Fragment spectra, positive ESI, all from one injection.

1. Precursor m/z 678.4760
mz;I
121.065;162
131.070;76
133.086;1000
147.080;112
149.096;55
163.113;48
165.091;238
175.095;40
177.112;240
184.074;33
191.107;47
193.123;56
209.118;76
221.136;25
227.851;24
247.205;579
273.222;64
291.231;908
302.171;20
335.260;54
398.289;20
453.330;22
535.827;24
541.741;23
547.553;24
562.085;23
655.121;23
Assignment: Tentatively CCCCCCCCCc1ccc(OCCOCCOCCOCCOCCOCCOCCOCCOCCOCCO)cc1 or a related isomer (C35H64O11, [M+NH4]+). Estimated probability 0.53. RT = 895 s.
Candidates for C35H64O11 [M+NH4]+, with the chance of each: 0.34 CCCCCCCCCc1ccc(OCCOCCOCCOCCOCCOCCOCCOCCOCCOCCO)cc1; 0.06 CC(C)CC(C)CC(C)c1ccc(OCCOCCOCCOCCOCCOCCOCCOCCOCCOCCO)cc1; 0.06 CCC(C)CCC(CC)c1ccc(OCCOCCOCCOCCOCCOCCOCCOCCOCCOCCO)cc1; 0.04 CCCCCCC(C)(C)c1ccc(OCCOCCOCCOCCOCCOCCOCCOCCOCCOCCO)cc1; 0.03 CC(C)CCCCCCc1ccc(OCCOCCOCCOCCOCCOCCOCCOCCOCCOCCO)cc1; 0.47 something else
Fragment ions: 121.065 = C8H9O+; 131.070 = C6H11O3+; 133.086 = C6H13O3+; 147.080 = C10H11O+; 149.096 = C10H13O+; 165.091 = C10H13O2+; 177.112 = C8H17O4+; 193.123 = C12H17O2+; 209.118 = C12H17O3+; 247.205 = C17H27O+; 273.222 = C19H29O+; 291.231 = C19H31O2+

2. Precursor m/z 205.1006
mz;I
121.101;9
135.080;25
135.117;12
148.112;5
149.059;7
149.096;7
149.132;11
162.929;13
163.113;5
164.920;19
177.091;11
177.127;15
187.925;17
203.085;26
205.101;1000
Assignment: Unassigned. RT = 896 s

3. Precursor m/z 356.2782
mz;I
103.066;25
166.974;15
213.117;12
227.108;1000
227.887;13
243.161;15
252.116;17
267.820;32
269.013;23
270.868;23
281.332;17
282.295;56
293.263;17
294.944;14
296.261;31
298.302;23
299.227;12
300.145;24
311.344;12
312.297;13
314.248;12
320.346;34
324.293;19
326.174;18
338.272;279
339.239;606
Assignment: The ion is C20H38NO4+. A better scan would help confirm this. Some main peaks are unassigned, so the spectrum may be mixed. RT = 899 s

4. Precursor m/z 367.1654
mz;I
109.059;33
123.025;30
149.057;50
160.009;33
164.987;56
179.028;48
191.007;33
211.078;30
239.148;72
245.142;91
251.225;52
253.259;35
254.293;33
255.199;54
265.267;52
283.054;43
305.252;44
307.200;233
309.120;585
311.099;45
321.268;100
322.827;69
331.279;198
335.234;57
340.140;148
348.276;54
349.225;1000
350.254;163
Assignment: Tentative composition C22H19N6+. A better scan would help confirm this. Some main peaks are unassigned, so the spectrum may be mixed. RT = 900 s

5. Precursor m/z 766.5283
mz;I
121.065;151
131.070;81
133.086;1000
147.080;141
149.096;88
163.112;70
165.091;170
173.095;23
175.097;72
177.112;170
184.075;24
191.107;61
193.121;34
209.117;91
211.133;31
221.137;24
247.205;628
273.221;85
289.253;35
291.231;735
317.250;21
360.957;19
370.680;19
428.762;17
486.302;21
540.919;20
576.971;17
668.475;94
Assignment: Tentatively CCCCCCCCCc1ccc(OCCOCCOCCOCCOCCOCCOCCOCCOCCOCCOCCOCCO)cc1 or a related isomer (C39H72O13, [M+NH4]+). Likely class: Phenol ethers. Estimated probability 0.53. RT = 903 s.
Candidates for C39H72O13 [M+NH4]+, with the chance of each: 0.36 CCCCCCCCCc1ccc(OCCOCCOCCOCCOCCOCCOCCOCCOCCOCCOCCOCCO)cc1; 0.04 CCC(C)CCC(CC)c1ccc(OCCOCCOCCOCCOCCOCCOCCOCCOCCOCCOCCOCCO)cc1; 0.03 CCCCCCC(C)(C)c1ccc(OCCOCCOCCOCCOCCOCCOCCOCCOCCOCCOCCOCCO)cc1; 0.57 something else
Fragment ions: 121.065 = C8H9O+; 131.070 = C6H11O3+; 133.086 = C6H13O3+; 147.080 = C10H11O+; 149.096 = C10H13O+; 163.112 = C11H15O+; 165.091 = C10H13O2+; 175.097 = C8H15O4+; 177.112 = C8H17O4+; 191.107 = C12H15O2+; 209.117 = C12H17O3+; 247.205 = C17H27O+; 273.221 = C19H29O+; 291.231 = C19H31O2+; 668.475 = C37H66NO9+ (loss of C2H10O4)

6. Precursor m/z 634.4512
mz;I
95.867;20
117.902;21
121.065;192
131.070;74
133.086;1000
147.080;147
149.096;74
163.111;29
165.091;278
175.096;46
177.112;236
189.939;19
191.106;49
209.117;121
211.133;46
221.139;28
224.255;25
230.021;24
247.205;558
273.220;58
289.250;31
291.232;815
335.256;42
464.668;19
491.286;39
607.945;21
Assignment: [M+NH4]+ of C33H60O10; best candidate, uncertain: Nonoxynol-9, CCCCCCCCCc1ccc(OCCOCCOCCOCCOCCOCCOCCOCCOCCO)cc1. Likely class: Phenol ethers. Estimated probability 0.52. RT = 905 s.
Candidates for C33H60O10 [M+NH4]+, with the chance of each: 0.52 Nonoxynol-9, CCCCCCCCCc1ccc(OCCOCCOCCOCCOCCOCCOCCOCCOCCO)cc1; 0.07 CCC(C)CCC(CC)c1ccc(OCCOCCOCCOCCOCCOCCOCCOCCOCCO)cc1; 0.06 CCC(C)CC(C)(CC)c1ccc(OCCOCCOCCOCCOCCOCCOCCOCCOCCO)cc1; 0.05 CCCCCCC(C)(C)c1ccc(OCCOCCOCCOCCOCCOCCOCCOCCOCCO)cc1; 0.30 something else
Fragment ions: 121.065 = C8H9O+; 131.070 = C6H11O3+; 133.086 = C6H13O3+; 147.080 = C10H11O+; 149.096 = C10H13O+; 165.091 = C10H13O2+; 175.096 = C8H15O4+; 177.112 = C8H17O4+; 191.106 = C12H15O2+; 209.117 = C12H17O3+; 211.133 = C12H19O3+; 247.205 = C17H27O+; 273.220 = C19H29O+; 291.232 = C19H31O2+; 335.256 = C21H35O3+

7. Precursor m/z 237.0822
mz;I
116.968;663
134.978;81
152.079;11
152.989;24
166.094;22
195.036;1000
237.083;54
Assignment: Probably not a sample metabolite as such: calcium adduct ion, CaC8H21O3S+. Estimated probability 0.93. RT = 910 s

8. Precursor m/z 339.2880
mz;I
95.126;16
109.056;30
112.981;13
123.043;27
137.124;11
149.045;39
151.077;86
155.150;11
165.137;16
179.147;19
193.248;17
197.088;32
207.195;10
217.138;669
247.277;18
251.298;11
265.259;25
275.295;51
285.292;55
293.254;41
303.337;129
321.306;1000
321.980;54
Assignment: The ion is C21H39O3+. A better scan would help confirm this. Some main peaks are unassigned, so the spectrum may be mixed. RT = 915 s

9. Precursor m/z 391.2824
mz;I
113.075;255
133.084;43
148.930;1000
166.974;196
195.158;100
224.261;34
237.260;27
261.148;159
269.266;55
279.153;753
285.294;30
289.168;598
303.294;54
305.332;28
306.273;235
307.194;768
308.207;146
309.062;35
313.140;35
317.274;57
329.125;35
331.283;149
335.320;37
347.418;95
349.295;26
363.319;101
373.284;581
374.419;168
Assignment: Tentative composition C24H39O4+. Some main peaks are unassigned, so the spectrum may be mixed. RT = 927 s

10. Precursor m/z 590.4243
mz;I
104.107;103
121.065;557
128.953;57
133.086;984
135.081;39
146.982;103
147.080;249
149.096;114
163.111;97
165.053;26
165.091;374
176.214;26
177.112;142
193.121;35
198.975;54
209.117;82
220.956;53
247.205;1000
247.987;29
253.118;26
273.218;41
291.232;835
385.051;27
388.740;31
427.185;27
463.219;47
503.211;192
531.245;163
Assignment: Tentatively CCCCCCCCCc1ccc(OCCOCCOCCOCCOCCOCCOCCOCCO)cc1 or a related isomer (C31H56O9, [M+NH4]+). Likely class: Phenol ethers. Estimated probability 0.52. RT = 933 s.
Candidates for C31H56O9 [M+NH4]+, with the chance of each: 0.40 CCCCCCCCCc1ccc(OCCOCCOCCOCCOCCOCCOCCOCCO)cc1; 0.08 CCCCCCC(C)(C)c1ccc(OCCOCCOCCOCCOCCOCCOCCOCCO)cc1; 0.04 CCCCC(CCCC)c1ccc(OCCOCCOCCOCCOCCOCCOCCOCCO)cc1; 0.04 CCC(C)CCC(CC)c1ccc(OCCOCCOCCOCCOCCOCCOCCOCCO)cc1; 0.44 something else
Fragment ions: 121.065 = C8H9O+; 147.080 = C10H11O+; 149.096 = C10H13O+; 163.111 = C11H15O+; 165.091 = C10H13O2+; 209.117 = C12H17O3+; 247.205 = C17H27O+; 291.232 = C19H31O2+

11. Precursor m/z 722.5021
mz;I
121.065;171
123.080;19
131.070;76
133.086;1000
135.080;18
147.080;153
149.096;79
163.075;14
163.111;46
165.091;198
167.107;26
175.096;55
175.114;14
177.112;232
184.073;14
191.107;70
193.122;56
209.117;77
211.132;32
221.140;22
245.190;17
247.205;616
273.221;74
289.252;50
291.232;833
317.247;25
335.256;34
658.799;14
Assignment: Tentatively CCCCCCCCCc1ccc(OCCOCCOCCOCCOCCOCCOCCOCCOCCOCCOCCO)cc1 or a related isomer (C37H68O12, [M+NH4]+). Likely class: Phenol ethers. Estimated probability 0.53. RT = 937 s.
Candidates for C37H68O12 [M+NH4]+, with the chance of each: 0.39 CCCCCCCCCc1ccc(OCCOCCOCCOCCOCCOCCOCCOCCOCCOCCOCCO)cc1; 0.05 CCCCCCC(C)(C)c1ccc(OCCOCCOCCOCCOCCOCCOCCOCCOCCOCCOCCO)cc1; 0.05 CCC(C)CCC(CC)c1ccc(OCCOCCOCCOCCOCCOCCOCCOCCOCCOCCOCCO)cc1; 0.04 CCCCCC(C)(CC)c1ccc(OCCOCCOCCOCCOCCOCCOCCOCCOCCOCCOCCO)cc1; 0.47 something else
Fragment ions: 121.065 = C8H9O+; 131.070 = C6H11O3+; 133.086 = C6H13O3+; 147.080 = C10H11O+; 149.096 = C10H13O+; 163.111 = C11H15O+; 165.091 = C10H13O2+; 175.096 = C8H15O4+; 177.112 = C8H17O4+; 191.107 = C12H15O2+; 193.122 = C12H17O2+; 209.117 = C12H17O3+; 247.205 = C17H27O+; 273.221 = C19H29O+; 289.252 = C20H33O+; 291.232 = C19H31O2+

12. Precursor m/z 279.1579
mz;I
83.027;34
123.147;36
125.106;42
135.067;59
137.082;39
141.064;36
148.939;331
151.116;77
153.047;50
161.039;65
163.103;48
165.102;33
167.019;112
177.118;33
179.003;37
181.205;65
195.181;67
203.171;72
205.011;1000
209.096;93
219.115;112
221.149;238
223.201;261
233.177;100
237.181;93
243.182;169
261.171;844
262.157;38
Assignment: The ion is C16H23O4+. A better scan would help confirm this. Some main peaks are unassigned, so the spectrum may be mixed. RT = 943 s

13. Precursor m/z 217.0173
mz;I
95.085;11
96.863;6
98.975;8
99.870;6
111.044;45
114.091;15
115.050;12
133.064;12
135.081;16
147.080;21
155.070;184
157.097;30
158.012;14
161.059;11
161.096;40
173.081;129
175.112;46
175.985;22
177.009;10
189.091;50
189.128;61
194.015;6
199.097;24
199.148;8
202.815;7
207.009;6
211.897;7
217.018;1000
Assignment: Unknown. RT = 944 s

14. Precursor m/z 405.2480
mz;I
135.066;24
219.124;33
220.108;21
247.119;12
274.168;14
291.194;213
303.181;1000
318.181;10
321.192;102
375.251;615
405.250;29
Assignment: Ranked ion formulas (unconfirmed): C21H33N4O4+ (100% of fragment height). RT = 945 s

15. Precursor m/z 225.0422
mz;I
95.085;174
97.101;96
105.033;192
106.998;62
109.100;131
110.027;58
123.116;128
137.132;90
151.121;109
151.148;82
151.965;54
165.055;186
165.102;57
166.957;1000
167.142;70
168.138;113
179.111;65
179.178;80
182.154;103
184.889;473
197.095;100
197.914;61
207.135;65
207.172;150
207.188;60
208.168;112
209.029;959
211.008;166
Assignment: Unknown. RT = 952 s

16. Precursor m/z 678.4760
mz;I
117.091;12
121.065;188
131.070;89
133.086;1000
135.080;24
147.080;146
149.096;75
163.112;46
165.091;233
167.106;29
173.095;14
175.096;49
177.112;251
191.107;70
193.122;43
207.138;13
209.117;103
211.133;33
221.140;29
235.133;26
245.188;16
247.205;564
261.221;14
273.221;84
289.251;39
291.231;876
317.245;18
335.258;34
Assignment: Tentatively CCCCCCCCCc1ccc(OCCOCCOCCOCCOCCOCCOCCOCCOCCOCCO)cc1 or a related isomer (C35H64O11, [M+NH4]+). Likely class: Phenol ethers. Estimated probability 0.53. RT = 954 s.
Candidates for C35H64O11 [M+NH4]+, with the chance of each: 0.34 CCCCCCCCCc1ccc(OCCOCCOCCOCCOCCOCCOCCOCCOCCOCCO)cc1; 0.06 CC(C)CC(C)CC(C)c1ccc(OCCOCCOCCOCCOCCOCCOCCOCCOCCOCCO)cc1; 0.06 CCC(C)CCC(CC)c1ccc(OCCOCCOCCOCCOCCOCCOCCOCCOCCOCCO)cc1; 0.04 CCCCCCC(C)(C)c1ccc(OCCOCCOCCOCCOCCOCCOCCOCCOCCOCCO)cc1; 0.03 CC(C)CCCCCCc1ccc(OCCOCCOCCOCCOCCOCCOCCOCCOCCOCCO)cc1; 0.47 something else
Fragment ions: 121.065 = C8H9O+; 131.070 = C6H11O3+; 133.086 = C6H13O3+; 147.080 = C10H11O+; 149.096 = C10H13O+; 163.112 = C11H15O+; 165.091 = C10H13O2+; 175.096 = C8H15O4+; 177.112 = C8H17O4+; 191.107 = C12H15O2+; 193.122 = C12H17O2+; 209.117 = C12H17O3+; 247.205 = C17H27O+; 273.221 = C19H29O+; 291.231 = C19H31O2+

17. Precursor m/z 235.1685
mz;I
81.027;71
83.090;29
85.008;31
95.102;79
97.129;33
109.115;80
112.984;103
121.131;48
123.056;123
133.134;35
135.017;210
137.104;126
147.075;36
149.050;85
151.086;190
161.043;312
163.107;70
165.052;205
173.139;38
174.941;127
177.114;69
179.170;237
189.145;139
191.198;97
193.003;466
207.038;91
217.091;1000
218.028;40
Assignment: Tentative composition C15H23O2+. A better scan would help confirm this. Some main peaks are unassigned, so the spectrum may be mixed. RT = 962 s

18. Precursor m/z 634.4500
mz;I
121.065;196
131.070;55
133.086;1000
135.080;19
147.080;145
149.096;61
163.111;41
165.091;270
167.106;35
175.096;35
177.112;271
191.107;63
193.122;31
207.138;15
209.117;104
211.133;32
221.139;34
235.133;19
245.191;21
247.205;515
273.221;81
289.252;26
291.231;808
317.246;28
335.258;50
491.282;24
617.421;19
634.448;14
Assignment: [M+NH4]+ of C33H60O10; best candidate, uncertain: Nonoxynol-9, CCCCCCCCCc1ccc(OCCOCCOCCOCCOCCOCCOCCOCCOCCO)cc1. Likely class: Phenol ethers. Estimated probability 0.52. RT = 963 s.
Candidates for C33H60O10 [M+NH4]+, with the chance of each: 0.52 Nonoxynol-9, CCCCCCCCCc1ccc(OCCOCCOCCOCCOCCOCCOCCOCCOCCO)cc1; 0.07 CCC(C)CCC(CC)c1ccc(OCCOCCOCCOCCOCCOCCOCCOCCOCCO)cc1; 0.06 CCC(C)CC(C)(CC)c1ccc(OCCOCCOCCOCCOCCOCCOCCOCCOCCO)cc1; 0.05 CCCCCCC(C)(C)c1ccc(OCCOCCOCCOCCOCCOCCOCCOCCOCCO)cc1; 0.30 something else
Fragment ions: 121.065 = C8H9O+; 131.070 = C6H11O3+; 133.086 = C6H13O3+; 147.080 = C10H11O+; 149.096 = C10H13O+; 163.111 = C11H15O+; 165.091 = C10H13O2+; 177.112 = C8H17O4+; 191.107 = C12H15O2+; 209.117 = C12H17O3+; 247.205 = C17H27O+; 273.221 = C19H29O+; 291.231 = C19H31O2+; 335.258 = C21H35O3+; 634.448 = precursor

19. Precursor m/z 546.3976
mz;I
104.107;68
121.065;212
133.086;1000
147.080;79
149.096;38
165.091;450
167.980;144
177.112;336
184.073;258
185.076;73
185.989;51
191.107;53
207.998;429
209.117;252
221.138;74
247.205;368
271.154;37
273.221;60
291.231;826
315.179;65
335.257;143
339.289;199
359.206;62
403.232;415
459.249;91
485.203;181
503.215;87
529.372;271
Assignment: Tentatively CCCCCCCCCc1ccc(OCCOCCOCCOCCOCCOCCOCCO)cc1 or a related isomer (C29H52O8, [M+NH4]+). Estimated probability 0.51. RT = 966 s.
Candidates for C29H52O8 [M+NH4]+, with the chance of each: 0.21 CCCCCCCCCc1ccc(OCCOCCOCCOCCOCCOCCOCCO)cc1; 0.17 CCCCCCC(C)(C)c1ccc(OCCOCCOCCOCCOCCOCCOCCO)cc1; 0.62 something else
Fragment ions: 121.065 = C8H9O+; 147.080 = C10H11O+; 165.091 = C10H13O2+; 184.073 = C9H12O4+•; 191.107 = C12H15O2+; 209.117 = C12H17O3+; 247.205 = C17H27O+; 273.221 = C19H29O+; 291.231 = C19H31O2+; 315.179 = C16H27O6+; 339.289 = C21H39O3+; 359.206 = C18H31O7+; 403.232 = C20H35O8+; 529.372 = C29H53O8+ (loss of NH3)

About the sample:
Sample origin: Homo sapiens
MS platform: LTQ Orbitrap Velos
Treatment: MERS-CoV expressing RFP infection
Time: 0 hours
Material: Calu-3 2B4 cells
Method: lipidomics, positive mode
Data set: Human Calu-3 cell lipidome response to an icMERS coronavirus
